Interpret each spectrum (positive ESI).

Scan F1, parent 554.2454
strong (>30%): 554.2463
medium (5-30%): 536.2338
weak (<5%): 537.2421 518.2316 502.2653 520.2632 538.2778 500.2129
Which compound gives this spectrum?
Formula candidates: C34H37NO4P+ (67% of fragment height). Losses from the precursor: H2O to 536.2338, 3 H2O to 500.2129. Observed at 4.4 min.

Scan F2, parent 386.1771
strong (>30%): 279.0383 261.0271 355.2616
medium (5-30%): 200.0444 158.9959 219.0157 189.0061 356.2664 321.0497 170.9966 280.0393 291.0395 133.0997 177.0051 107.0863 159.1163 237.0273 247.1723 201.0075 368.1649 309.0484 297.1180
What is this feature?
Small ions: 159.1163 C12H15+. Observed at 4.6 min.

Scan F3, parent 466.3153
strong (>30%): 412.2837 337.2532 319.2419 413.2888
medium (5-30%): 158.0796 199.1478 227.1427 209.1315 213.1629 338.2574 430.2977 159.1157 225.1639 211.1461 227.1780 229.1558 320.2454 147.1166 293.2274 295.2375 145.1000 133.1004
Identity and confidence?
Likely glycocholic acid, CC(CCC(=O)NCC(=O)O)C1CCC2C3C(O)CC4CC(O)CCC4(C)C3CC(O)C12C (C26H43NO6, [M+H]+). Likely class: Steroids and steroid derivatives. Estimated probability 0.88. Observed at 4.7 min.
Annotated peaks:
- 133.1004 C10H13+
- 145.1000 C11H13+
- 147.1166 C11H15+
- 158.0796 C7H12NO3+ (piece *C(C)CCC(=O)NCC(=O)O)
- 159.1157 C12H15+
- 199.1478 C15H19+
- 209.1315 C16H17+
- 211.1461 C16H19+
- 213.1629 C16H21+
- 225.1639 C17H21+
- 227.1427 C16H19O+
- 227.1780 C17H23+
- 229.1558 C16H21O+
- 319.2419 C24H31+
- 412.2837 C26H38NO3+ (3 H2O lost)
Structure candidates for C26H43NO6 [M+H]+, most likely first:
- glycocholic acid, CC(CCC(=O)NCC(=O)O)C1CCC2C3C(O)CC4CC(O)CCC4(C)C3CC(O)C12C: 0.88
- not listed: 0.12

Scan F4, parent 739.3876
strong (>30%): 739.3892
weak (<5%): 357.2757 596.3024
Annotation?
Likely formula C36H60O14 ([M+Na]+, ion C36H60NaO14+). This ion alone may not settle the call. Estimated probability 0.77. Observed at 5.0 min.

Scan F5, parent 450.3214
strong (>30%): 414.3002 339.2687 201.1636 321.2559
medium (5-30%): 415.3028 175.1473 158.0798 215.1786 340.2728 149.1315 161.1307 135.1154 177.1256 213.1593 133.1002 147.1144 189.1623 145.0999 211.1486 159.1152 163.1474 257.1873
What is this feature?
Likely Glycoursodeoxycholic acid, CC(CCC(=O)NCC(=O)O)C1CCC2C3C(O)CC4CC(O)CCC4(C)C3CCC12C (C26H43NO5, [M+H]+). Estimated probability 0.83. Observed at 5.3 min.
Annotated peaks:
- 133.1002 C10H13+
- 135.1154 C10H15+
- 145.0999 C11H13+
- 149.1315 C11H17+
- 158.0798 C7H12NO3+ (piece *C(C)CCC(=O)NCC(=O)O)
- 159.1152 C12H15+
- 161.1307 C12H17+
- 163.1474 C12H19+
- 175.1473 C13H19+
- 177.1256 C12H17O+
- 189.1623 C14H21+
- 201.1636 C15H21+
- 215.1786 C16H23+
- 257.1873 C18H25O+
- 321.2559 C24H33+
- 339.2687 C24H35O+
- 414.3002 C26H40NO3+ (2 H2O lost)
Structure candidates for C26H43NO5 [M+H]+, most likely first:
- Glycoursodeoxycholic acid, CC(CCC(=O)NCC(=O)O)C1CCC2C3C(O)CC4CC(O)CCC4(C)C3CCC12C: 0.83
- glycodeoxycholic acid, CC(CCC(=O)NCC(=O)O)C1CCC2C3CCC4CC(O)CCC4(C)C3CC(O)C12C: 0.03
- not listed: 0.14

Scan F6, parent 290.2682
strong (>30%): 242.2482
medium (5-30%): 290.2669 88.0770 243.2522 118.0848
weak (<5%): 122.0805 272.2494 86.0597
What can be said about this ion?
Likely formula C16H35NO3 ([M+H]+, ion C16H36NO3+). Likely class: Organonitrogen compounds. Estimated probability 0.81. Observed at 5.4 min.
Annotated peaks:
- 118.0848 C5H12NO2+
- 122.0805 C4H12NO3+
- 242.2482 C15H32NO+ (CH4O2 lost)
- 290.2669 C16H36NO3+ precursor
Structure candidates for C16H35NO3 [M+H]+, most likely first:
- N,N-bis(2-hydroxyethyl)dodecan-1-amine oxide, CCCCCCCCCCCC[N+]([O-])(CCO)CCO: 0.46
- not listed: 0.54

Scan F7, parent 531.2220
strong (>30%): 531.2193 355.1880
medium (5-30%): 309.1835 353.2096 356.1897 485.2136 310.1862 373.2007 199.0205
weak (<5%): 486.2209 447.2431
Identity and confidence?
Likely formula C26H36O10 ([M+Na]+, ion C26H36NaO10+). Estimated probability 0.89. Observed at 5.4 min.
Annotated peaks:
- 199.0205 C6H8NaO6+
- 309.1835 C21H25O2+
- 353.2096 C23H29O3+
- 373.2007 C22H29O5+
- 485.2136 C25H34NaO8+ (CH2O2 lost)
- 531.2193 C26H36NaO10+ precursor

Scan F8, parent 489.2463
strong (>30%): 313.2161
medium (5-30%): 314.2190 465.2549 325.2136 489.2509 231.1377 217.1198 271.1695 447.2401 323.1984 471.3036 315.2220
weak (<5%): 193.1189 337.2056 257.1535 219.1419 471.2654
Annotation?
Best ion formula, uncertain: C27H37O8+. Estimated probability 0.77. Observed at 5.5 min.
Annotated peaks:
- 217.1198 C14H17O2+
- 231.1377 C15H19O2+
- 271.1695 C18H23O2+
- 313.2161 C21H29O2+
- 323.1984 C22H27O2+
- 325.2136 C22H29O2+
- 489.2509 C27H37O8+ precursor

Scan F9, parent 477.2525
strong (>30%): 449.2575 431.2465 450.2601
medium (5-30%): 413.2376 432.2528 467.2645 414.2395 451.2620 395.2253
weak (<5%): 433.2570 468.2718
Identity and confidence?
Losses from the precursor: CO to 449.2575, CH2O2 to 431.2465. Observed at 5.9 min.

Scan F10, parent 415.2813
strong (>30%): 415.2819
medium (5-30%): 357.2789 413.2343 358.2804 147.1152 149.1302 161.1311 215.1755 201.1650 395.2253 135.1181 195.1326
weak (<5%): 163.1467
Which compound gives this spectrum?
Likely formula C24H40O4 ([M+Na]+, ion C24H40NaO4+). Likely class: Steroids and steroid derivatives. Estimated probability 0.97. Observed at 6.0 min.
Annotated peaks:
- 147.1152 C11H15+
- 161.1311 C12H17+
- 163.1467 C12H19+
- 357.2789 C24H37O2+ (H3NaO2 lost)
- 415.2819 C24H40NaO4+ precursor
Structure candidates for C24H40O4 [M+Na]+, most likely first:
- Deoxycholic acid, CC(CCC(=O)O)C1CCC2C3CCC4CC(O)CCC4(C)C3CC(O)C12C: 0.23
- 11beta,12beta-Dihydroxy-5beta-cholan-24-oic Acid, CC(CCC(=O)O)C1CCC2C3CCC4CCCCC4(C)C3C(O)C(O)C12C: 0.11
- 1beta,3alpha-Dihydroxy-5beta-cholan-24-oic Acid, CC(CCC(=O)O)C1CCC2C3CCC4CC(O)CC(O)C4(C)C3CCC12C: 0.10
- CC(CCC(=O)O)C1CCC2C3CCC4CC(O)CCC4(C)C3C(O)CC12C: 0.08
- Isodeoxycholic acid, CC(CCC(=O)O)C1CCC2C3C(O)CC4CCCCC4(C)C3CC(O)C12C: 0.06
- not listed: 0.42

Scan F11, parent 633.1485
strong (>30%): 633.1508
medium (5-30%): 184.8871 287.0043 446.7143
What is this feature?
Likely siloxane background ion. This scan alone may not settle the call. Estimated probability 0.93. Observed at 9.0 min.

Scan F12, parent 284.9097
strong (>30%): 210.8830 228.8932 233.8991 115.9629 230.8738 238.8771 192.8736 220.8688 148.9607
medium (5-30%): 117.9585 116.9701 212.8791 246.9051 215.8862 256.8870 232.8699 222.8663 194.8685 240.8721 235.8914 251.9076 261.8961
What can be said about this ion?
Likely inorganic or metal-containing ion. Estimated probability 0.80. Observed at 10.9 min.

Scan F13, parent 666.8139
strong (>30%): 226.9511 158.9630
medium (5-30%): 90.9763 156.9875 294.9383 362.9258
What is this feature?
Likely inorganic or metal-containing ion. Estimated probability 0.80. Observed at 11.7 min.

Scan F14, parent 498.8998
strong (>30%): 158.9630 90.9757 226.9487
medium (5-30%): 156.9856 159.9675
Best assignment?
Likely inorganic or metal-containing ion. Estimated probability 0.80. Observed at 11.9 min.

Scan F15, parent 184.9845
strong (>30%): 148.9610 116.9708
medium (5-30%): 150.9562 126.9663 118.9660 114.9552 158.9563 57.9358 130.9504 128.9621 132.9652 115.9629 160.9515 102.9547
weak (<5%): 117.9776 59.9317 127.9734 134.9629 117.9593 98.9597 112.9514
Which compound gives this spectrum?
Likely inorganic or metal-containing ion. Estimated probability 0.80. Observed at 12.2 min.

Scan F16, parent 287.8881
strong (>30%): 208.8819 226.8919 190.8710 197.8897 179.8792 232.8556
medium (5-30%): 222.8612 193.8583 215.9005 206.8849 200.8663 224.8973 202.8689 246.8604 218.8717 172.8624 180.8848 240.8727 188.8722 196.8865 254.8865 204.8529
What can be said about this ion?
Likely inorganic or metal-containing ion. Estimated probability 0.80. Observed at 12.4 min.

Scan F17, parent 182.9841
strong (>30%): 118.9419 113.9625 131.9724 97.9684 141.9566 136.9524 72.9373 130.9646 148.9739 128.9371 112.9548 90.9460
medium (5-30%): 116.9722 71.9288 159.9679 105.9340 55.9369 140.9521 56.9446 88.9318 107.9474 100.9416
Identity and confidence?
Likely inorganic or metal-containing ion. Estimated probability 0.80. Observed at 12.4 min.

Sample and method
Sample origin: Homo sapiens
MS platform: impact
Study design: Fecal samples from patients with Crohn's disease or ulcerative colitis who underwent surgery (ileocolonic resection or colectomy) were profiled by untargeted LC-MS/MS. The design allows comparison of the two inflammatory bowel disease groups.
This injection: material: feces; clinical group: Crohn's disease; treatment: surgery (ileocolonic resection or colectomy)
Title: SEED Grants - IBD Fecal
Accession: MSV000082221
